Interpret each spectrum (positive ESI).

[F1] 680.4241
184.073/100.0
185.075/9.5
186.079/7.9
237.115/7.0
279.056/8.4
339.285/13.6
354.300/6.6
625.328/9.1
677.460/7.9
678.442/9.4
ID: Ion formula probably C37H63NO8P+. Elutes at 434 s.
Peak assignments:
  m/z 354.300 C21H40NO3+
  m/z 184.073 C5H15NO4P+

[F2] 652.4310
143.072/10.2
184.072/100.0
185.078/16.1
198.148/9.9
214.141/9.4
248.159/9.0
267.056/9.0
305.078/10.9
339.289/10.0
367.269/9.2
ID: A weak lead: LPC 28:6, C36H62NO7P, [M+H]+. Elutes at 444 s.
Peak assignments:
  m/z 339.289 C21H39O3+
  m/z 198.148 C11H20NO2+
  m/z 184.072 C5H15NO4P+
  m/z 143.072 C7H11O3+

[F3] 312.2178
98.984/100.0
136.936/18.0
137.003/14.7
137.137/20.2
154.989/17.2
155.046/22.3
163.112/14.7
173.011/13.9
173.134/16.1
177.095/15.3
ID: Ion formula probably C17H30NO4+. Some main peaks are unassigned, so the spectrum may be mixed. Elutes at 373 s.

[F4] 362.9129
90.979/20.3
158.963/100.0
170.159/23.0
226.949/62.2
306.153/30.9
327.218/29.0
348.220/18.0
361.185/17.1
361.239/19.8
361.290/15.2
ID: Likely inorganic or metal-containing ion. A better scan would help confirm this. Elutes at 547 s.

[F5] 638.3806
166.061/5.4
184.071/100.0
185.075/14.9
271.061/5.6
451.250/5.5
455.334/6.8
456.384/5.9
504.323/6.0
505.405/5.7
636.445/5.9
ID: Ion formula probably C34H57NO8P+. Elutes at 423 s.
Peak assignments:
  m/z 504.323 C29H47NO4P+
  m/z 456.384 C30H50NO2+
  m/z 451.250 C21H40O8P+
  m/z 271.061 C15H11O5+
  m/z 166.061 C5H13NO3P+

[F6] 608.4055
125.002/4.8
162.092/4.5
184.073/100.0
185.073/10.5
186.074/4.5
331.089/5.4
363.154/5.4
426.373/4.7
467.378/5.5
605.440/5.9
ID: A weak lead: LPC 26:5, C34H60NO7P, [M+H-H2O]+. Elutes at 446 s.
Peak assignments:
  m/z 426.373 C29H48NO+
  m/z 184.073 C5H15NO4P+
  m/z 162.092 C10H12NO+

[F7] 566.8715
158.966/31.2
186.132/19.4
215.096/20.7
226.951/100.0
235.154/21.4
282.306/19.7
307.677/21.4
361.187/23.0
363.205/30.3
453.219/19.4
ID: Likely inorganic or metal-containing ion. A better scan would help confirm this. Elutes at 547 s.

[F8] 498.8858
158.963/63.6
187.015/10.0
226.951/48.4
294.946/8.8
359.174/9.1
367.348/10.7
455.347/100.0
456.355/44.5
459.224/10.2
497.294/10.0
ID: Likely inorganic or metal-containing ion. A better scan would help confirm this. Elutes at 558 s.

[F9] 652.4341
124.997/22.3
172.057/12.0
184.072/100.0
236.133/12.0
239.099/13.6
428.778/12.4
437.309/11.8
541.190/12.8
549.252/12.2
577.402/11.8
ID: A weak lead: PC 28:4, C36H64NO8P, [M+H-H2O]+. Elutes at 471 s.
Peak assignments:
  m/z 577.402 C34H58O5P+ loss of C2H5NO2
  m/z 184.072 C5H15NO4P+

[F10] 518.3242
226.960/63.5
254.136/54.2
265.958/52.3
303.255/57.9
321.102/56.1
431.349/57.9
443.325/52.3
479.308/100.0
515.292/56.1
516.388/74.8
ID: Ion formula probably C26H49NO7P+. Elutes at 490 s.

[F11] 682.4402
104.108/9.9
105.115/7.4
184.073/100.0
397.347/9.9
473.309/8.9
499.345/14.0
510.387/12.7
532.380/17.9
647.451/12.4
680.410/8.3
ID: Ion formula probably C37H65NO8P+. A better scan would help confirm this. Elutes at 416 s.
Peak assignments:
  m/z 510.387 C26H57NO6P+
  m/z 499.345 C31H47O5+
  m/z 397.347 C28H45O+
  m/z 184.073 C5H15NO4P+
  m/z 104.108 C5H14NO+

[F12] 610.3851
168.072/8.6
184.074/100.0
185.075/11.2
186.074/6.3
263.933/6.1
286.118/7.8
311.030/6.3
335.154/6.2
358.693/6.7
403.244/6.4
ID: Ion formula probably C33H57NO7P+. Elutes at 432 s.
Peak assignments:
  m/z 311.030 C13H12O7P+

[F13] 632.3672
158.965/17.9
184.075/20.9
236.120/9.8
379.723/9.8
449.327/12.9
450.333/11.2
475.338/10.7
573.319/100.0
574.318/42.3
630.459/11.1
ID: Ion formula probably C33H56NNaO7P+. This ion alone may not settle the call. Elutes at 429 s.
Peak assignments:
  m/z 184.075 C12H10NO+

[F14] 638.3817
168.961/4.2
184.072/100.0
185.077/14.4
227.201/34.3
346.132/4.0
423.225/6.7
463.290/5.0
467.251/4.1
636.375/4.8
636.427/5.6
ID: Likely the lipid PC 26:6 (C34H56NO8P, [M+H]+). Elutes at 398 s.
Peak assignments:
  m/z 227.201 C14H27O2+
  m/z 184.072 C5H15NO4P+

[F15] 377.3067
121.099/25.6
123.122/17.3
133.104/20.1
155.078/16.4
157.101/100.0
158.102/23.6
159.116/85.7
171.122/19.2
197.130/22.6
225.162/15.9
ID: Ion formula probably C24H41O3+. A better scan would help confirm this. Some main peaks are unassigned, so the spectrum may be mixed. Elutes at 507 s.

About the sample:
Source: Acropora yongei
MS platform: maXis
Preparation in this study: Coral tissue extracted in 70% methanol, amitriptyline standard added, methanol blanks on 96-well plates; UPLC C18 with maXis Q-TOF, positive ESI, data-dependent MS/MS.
Method: C18 UPLC, positive ESI, maXis Q-TOF
Material: coral tissue extract
Extract: 70% methanol
Project: Coral response to environmental and endogenous stimuli
